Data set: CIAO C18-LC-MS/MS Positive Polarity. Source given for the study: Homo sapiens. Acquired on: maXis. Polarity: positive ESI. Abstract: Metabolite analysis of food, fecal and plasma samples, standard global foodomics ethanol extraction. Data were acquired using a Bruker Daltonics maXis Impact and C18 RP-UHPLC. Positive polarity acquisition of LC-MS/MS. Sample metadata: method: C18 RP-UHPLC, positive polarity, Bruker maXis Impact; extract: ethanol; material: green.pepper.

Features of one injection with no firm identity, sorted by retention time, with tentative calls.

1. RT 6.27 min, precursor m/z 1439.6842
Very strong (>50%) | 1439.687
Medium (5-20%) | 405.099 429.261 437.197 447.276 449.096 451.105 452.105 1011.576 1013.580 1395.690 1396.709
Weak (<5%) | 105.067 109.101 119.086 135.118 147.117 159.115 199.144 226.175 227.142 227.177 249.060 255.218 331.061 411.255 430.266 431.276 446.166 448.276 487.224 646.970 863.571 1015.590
Small ions: 147.117 C11H15+, 119.086 C9H11+. No formula scored well. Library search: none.

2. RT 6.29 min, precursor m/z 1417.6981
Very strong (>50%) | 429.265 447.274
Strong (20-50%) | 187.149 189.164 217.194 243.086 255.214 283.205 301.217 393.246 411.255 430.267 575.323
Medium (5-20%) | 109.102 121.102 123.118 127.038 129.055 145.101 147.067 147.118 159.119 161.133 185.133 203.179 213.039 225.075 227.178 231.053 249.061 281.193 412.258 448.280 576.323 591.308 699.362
Small ions: 161.133 C12H17+, 147.118 C11H15+, 145.101 C11H13+, 129.055 C6H9O3+, 121.102 C9H13+, 109.102 C8H13+. No formula scored well. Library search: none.

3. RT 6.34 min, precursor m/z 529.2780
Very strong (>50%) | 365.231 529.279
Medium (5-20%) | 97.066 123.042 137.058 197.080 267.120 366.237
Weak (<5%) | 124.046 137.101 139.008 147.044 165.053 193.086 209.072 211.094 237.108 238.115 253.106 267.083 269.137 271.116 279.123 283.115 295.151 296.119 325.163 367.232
Ion formula probably C28H42NaO8+.
